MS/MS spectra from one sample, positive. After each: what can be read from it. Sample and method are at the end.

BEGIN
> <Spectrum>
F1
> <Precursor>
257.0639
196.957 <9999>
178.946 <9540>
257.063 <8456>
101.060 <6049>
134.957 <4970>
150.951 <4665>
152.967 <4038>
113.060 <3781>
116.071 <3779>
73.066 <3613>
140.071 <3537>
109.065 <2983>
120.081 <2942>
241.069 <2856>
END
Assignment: Small ions: 113.060 C6H9O2+, 101.060 C5H9O2+. Retention 165 s.

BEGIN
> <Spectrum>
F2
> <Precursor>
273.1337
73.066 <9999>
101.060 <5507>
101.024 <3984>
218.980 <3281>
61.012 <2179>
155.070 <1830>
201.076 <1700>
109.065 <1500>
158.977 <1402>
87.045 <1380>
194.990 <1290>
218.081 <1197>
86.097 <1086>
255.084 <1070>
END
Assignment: Small ions: 109.065 C7H9O+, 101.060 C5H9O2+, 101.024 C4H5O3+, 87.045 C4H7O2+, 86.097 C5H12N+, 73.066 C4H9O+. Retention 166 s.

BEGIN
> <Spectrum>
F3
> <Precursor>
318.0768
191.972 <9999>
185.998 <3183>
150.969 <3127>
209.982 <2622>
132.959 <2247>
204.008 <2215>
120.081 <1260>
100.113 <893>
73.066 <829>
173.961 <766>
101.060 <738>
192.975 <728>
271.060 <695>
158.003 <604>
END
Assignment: Small ions: 120.081 C8H10N+, 101.060 C5H9O2+, 100.113 C6H14N+, 73.066 C4H9O+. Retention 166 s.

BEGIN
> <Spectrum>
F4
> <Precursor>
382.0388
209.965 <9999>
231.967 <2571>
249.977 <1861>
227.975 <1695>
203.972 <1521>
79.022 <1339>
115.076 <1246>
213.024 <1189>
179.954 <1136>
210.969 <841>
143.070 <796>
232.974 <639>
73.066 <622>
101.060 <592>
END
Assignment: Small ions: 115.076 C6H11O2+, 101.060 C5H9O2+, 73.066 C4H9O+. Retention 167 s.

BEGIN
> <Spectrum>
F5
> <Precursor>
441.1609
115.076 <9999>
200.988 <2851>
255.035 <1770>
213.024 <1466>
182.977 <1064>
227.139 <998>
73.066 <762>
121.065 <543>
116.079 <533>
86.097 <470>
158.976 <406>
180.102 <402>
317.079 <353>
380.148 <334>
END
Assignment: Small ions: 121.065 C8H9O+, 115.076 C6H11O2+. Retention 167 s.

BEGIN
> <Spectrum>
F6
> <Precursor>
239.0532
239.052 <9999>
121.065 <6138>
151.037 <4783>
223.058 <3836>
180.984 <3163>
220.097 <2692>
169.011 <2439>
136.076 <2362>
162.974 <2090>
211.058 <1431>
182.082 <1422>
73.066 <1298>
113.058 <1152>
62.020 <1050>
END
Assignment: Mass differences fit CO to 211.058. Small ions: 73.066 C4H9O+. Retention 168 s.

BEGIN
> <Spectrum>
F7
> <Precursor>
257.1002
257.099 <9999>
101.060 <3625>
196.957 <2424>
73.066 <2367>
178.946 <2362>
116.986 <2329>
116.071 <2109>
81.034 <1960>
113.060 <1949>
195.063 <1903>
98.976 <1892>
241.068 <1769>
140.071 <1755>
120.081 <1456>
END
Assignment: Small ions: 120.081 C8H10N+, 116.071 C5H10NO2+, 113.060 C6H9O2+, 101.060 C5H9O2+, 81.034 C5H5O+, 73.066 C4H9O+. Often a marker: 120.081 (phenylalanine immonium); isomers are possible. Retention 168 s.

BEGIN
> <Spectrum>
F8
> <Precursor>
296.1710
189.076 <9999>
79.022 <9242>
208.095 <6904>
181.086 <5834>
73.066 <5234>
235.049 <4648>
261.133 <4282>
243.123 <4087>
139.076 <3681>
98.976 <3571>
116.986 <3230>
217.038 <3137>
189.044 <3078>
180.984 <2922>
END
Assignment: C12H26NO7+; most likely C12H22O7 as [M+NH4]+. No structure assigned. Some main peaks are unassigned, so the spectrum may be mixed. Retention 168 s.

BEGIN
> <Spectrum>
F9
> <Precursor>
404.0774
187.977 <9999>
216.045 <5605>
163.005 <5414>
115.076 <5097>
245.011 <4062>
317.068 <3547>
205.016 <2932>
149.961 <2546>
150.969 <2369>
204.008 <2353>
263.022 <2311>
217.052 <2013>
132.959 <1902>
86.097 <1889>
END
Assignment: Likely iron adduct ion: FeC16H23NO6Na+. Retention 168 s.

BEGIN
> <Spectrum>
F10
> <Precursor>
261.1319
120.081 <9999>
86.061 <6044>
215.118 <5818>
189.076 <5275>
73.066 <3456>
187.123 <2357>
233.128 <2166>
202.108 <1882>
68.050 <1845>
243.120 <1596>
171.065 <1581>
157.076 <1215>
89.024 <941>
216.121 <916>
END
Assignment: Small ions: 120.081 C8H10N+, 86.061 C4H8NO+, 73.066 C4H9O+, 68.050 C4H6N+. Often a marker: 120.081 (phenylalanine immonium); isomers are possible. Retention 168 s.

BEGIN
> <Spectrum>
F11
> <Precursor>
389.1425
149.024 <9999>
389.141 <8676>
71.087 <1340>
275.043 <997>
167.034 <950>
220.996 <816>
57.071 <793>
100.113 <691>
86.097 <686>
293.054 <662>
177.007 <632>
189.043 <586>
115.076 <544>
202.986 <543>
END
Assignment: Small ions: 115.076 C6H11O2+, 100.113 C6H14N+, 86.097 C5H12N+. Retention 169 s.

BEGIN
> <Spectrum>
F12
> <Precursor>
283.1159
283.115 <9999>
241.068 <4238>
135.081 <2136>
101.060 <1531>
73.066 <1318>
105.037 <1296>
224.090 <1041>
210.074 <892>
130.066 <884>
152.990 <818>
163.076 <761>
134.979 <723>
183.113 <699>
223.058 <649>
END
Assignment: Small ions: 130.066 C9H8N+, 101.060 C5H9O2+. Often a marker: 130.066 (indole methylene); isomers are possible. Retention 169 s.

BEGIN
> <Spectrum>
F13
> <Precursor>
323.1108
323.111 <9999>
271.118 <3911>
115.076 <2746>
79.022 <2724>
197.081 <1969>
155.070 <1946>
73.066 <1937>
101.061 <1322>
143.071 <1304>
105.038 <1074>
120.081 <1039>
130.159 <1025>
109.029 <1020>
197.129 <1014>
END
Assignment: Small ions: 143.071 C7H11O3+, 120.081 C8H10N+, 115.076 C6H11O2+, 109.029 C6H5O2+, 101.061 C5H9O2+. Often a marker: 120.081 (phenylalanine immonium); isomers are possible. Retention 169 s.

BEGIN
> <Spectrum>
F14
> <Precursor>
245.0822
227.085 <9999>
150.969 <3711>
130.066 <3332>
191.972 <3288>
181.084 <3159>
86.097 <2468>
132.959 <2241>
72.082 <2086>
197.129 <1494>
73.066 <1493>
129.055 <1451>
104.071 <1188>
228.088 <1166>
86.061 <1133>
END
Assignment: Small ions: 104.071 C4H10NO2+, 86.097 C5H12N+, 86.061 C4H8NO+, 73.066 C4H9O+, 72.082 C4H10N+. Often a marker: 86.097 (leucine or isoleucine immonium); isomers are possible. Retention 169 s.

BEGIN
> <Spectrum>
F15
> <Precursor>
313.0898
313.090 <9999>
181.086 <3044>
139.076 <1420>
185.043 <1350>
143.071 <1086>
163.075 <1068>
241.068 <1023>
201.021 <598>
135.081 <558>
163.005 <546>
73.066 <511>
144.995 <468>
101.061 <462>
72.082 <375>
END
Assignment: Best ion formula, uncertain: C12H18NaO8+. Another ion of the same compound would help confirm this. Retention 169 s.
Fragment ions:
73.066 = C4H9O+
101.061 = C5H9O2+
135.081 = C9H11O+
139.076 = C8H11O2+
143.071 = C7H11O3+
163.075 = C10H11O2+
181.086 = C10H13O3+
185.043 = C6H10NaO5+
241.068 = C9H14NaO6+
313.090 = C12H18NaO8+ (precursor)

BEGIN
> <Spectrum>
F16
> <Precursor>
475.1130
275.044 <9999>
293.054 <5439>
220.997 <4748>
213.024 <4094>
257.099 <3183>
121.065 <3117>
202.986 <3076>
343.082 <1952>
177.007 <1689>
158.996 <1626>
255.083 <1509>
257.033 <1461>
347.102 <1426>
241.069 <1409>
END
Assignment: Likely iron adduct ion: FeC16H27N4O9+. Retention 169 s.

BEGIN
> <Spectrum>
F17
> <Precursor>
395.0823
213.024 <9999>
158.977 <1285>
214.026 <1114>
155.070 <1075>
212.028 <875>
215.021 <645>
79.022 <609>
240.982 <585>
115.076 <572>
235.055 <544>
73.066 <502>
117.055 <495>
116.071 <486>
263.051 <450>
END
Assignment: Small ions: 115.076 C6H11O2+, 73.066 C4H9O+. Retention 170 s.

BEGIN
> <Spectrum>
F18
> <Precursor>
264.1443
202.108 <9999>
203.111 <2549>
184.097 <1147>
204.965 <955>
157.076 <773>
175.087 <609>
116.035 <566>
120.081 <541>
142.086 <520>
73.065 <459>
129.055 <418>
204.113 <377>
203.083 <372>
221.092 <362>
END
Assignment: C11H22NO6+; most likely C11H21NO6 as [M+H]+. No structure assigned. Retention 171 s.
Fragment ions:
73.065 = C4H9O+
116.035 = C4H6NO3+
120.081 = C8H10N+
129.055 = C6H9O3+
142.086 = C7H12NO2+
184.097 = C9H14NO3+
202.108 = C9H16NO4+

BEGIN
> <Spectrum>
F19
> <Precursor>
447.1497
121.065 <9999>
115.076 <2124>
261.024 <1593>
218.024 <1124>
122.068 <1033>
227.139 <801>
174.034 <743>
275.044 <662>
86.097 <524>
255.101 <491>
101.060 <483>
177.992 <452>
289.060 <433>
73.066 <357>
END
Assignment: Small ions: 121.065 C8H9O+, 115.076 C6H11O2+, 86.097 C5H12N+. Retention 171 s.

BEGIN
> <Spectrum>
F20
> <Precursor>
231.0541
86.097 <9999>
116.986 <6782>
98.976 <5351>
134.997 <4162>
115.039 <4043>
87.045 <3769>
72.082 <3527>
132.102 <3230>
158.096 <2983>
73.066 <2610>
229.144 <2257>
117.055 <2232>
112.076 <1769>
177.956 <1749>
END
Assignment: Small ions: 117.055 C5H9O3+, 115.039 C5H7O3+, 112.076 C6H10NO+, 87.045 C4H7O2+, 73.066 C4H9O+, 72.082 C4H10N+. Retention 171 s.

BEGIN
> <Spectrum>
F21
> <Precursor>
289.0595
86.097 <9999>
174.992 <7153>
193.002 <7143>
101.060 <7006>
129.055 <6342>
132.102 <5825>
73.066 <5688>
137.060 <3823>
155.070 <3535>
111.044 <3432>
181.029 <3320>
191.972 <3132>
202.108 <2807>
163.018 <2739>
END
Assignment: Small ions: 129.055 C6H9O3+, 111.044 C6H7O2+, 101.060 C5H9O2+, 86.097 C5H12N+, 73.066 C4H9O+. Often a marker: 86.097 (leucine or isoleucine immonium); isomers are possible. Retention 171 s.

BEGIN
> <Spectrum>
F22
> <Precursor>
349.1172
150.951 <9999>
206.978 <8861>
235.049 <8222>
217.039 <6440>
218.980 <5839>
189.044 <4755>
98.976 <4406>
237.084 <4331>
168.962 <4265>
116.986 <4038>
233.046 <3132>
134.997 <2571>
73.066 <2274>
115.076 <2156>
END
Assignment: Small ions: 115.076 C6H11O2+, 73.066 C4H9O+. Retention 172 s.

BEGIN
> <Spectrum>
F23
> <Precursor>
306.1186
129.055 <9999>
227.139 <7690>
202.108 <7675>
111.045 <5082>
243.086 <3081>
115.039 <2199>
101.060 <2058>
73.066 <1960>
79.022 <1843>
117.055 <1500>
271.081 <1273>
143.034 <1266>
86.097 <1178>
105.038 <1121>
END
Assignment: Best ion formula, uncertain: C12H20NO8+. Another ion of the same compound would help confirm this. Retention 172 s.
Fragment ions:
73.066 = C4H9O+
86.097 = C5H12N+
101.060 = C5H9O2+
111.045 = C6H7O2+
115.039 = C5H7O3+
117.055 = C5H9O3+
129.055 = C6H9O3+
143.034 = C6H7O4+
202.108 = C9H16NO4+
243.086 = C11H15O6+
271.081 = C12H15O7+

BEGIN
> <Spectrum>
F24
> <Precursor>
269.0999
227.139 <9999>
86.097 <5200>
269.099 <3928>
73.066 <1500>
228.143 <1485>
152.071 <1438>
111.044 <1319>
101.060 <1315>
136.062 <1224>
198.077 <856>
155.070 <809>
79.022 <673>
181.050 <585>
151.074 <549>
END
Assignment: Small ions: 136.062 C5H6N5+, 111.044 C6H7O2+, 101.060 C5H9O2+, 86.097 C5H12N+. Often a marker: 86.097 (leucine or isoleucine immonium); isomers are possible. Retention 172 s.

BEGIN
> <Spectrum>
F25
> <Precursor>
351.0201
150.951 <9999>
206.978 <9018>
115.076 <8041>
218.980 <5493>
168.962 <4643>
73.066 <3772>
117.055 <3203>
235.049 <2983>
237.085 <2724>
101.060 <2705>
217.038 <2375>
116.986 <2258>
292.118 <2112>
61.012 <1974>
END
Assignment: Small ions: 117.055 C5H9O3+, 115.076 C6H11O2+, 101.060 C5H9O2+, 73.066 C4H9O+. Retention 172 s.

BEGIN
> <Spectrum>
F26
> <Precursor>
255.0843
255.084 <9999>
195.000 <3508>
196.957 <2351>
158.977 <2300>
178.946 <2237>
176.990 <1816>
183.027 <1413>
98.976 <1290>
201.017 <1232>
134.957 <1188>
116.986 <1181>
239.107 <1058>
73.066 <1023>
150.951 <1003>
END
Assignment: Small ions: 73.066 C4H9O+. Retention 172 s.

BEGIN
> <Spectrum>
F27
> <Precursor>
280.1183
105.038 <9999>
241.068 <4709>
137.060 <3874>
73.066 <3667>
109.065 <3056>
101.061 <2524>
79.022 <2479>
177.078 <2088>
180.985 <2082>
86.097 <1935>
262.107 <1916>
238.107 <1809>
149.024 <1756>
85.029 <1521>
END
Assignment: Small ions: 109.065 C7H9O+, 101.061 C5H9O2+, 86.097 C5H12N+, 85.029 C4H5O2+, 73.066 C4H9O+. Often a marker: 86.097 (leucine or isoleucine immonium); isomers are possible. Retention 173 s.

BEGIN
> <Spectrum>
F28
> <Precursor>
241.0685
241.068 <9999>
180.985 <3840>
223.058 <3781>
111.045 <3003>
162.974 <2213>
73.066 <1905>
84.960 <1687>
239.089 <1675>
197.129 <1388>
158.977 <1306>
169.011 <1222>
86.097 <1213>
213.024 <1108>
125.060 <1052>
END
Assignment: Mass differences fit H2O to 223.058. Small ions: 125.060 C7H9O2+, 111.045 C6H7O2+, 73.066 C4H9O+. Retention 174 s.

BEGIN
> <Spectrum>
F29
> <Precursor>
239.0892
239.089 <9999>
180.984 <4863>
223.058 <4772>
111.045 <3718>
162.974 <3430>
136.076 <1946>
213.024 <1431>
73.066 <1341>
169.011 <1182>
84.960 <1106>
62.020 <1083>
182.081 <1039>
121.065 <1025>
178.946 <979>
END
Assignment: Small ions: 136.076 C8H10NO+, 111.045 C6H7O2+. Often a marker: 136.076 (tyrosine immonium); isomers are possible. Retention 174 s.

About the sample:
Organism or sample type: Fusarium fujikuroi
Mass spectrometer: Q Exactive
Treatment: conditioned medium of R. solanacearum GMI1000 (ralsolamycin producer)
Material: culture extract
Medium: low-nitrogen ICI medium (6 mM NH4NO3)
Title: Fusarium
Tags: Co-Culture 10% ICI 100% ICI
